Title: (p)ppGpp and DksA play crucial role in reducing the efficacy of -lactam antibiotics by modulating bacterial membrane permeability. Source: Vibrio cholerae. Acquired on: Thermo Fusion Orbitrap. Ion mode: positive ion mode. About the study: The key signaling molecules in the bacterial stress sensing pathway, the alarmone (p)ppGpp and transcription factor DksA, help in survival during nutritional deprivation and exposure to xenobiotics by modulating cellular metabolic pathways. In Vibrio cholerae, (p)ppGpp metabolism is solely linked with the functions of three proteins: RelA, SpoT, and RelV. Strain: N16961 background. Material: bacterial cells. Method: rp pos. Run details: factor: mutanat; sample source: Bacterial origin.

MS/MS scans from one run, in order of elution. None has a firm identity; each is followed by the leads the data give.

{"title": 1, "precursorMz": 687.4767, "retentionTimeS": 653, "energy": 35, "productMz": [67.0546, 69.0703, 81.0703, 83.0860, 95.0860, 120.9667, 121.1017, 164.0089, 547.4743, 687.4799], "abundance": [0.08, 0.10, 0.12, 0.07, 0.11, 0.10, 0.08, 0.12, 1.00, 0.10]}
Probably PE 30:0, C35H70NO8P, as [M+Na]+. What was isolated is the M+1 isotope of that ion. Estimated probability 0.90.

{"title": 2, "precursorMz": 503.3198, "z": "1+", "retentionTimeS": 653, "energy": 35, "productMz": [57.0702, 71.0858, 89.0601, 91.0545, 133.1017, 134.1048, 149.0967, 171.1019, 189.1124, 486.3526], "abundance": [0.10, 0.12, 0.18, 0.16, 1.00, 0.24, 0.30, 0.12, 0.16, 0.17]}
Likely CCCc1ccc(C2OC(C(O)CO)C3OC(c4ccc(CCC)cc4)OC(CCC)C3O2)cc1 (C29H40O6, [M+NH4]+). Likely class: Benzene and substituted derivatives. What was isolated is the M+1 isotope of that ion. Estimated probability 0.75.

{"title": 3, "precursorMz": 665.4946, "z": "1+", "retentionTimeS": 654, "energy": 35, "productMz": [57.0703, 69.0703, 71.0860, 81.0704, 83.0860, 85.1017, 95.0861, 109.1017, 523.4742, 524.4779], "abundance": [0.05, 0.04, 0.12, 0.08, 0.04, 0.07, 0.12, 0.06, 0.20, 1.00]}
Ion formula C35H71NO8P+; adduct and structure open. What was isolated is the M+1 isotope of that ion.
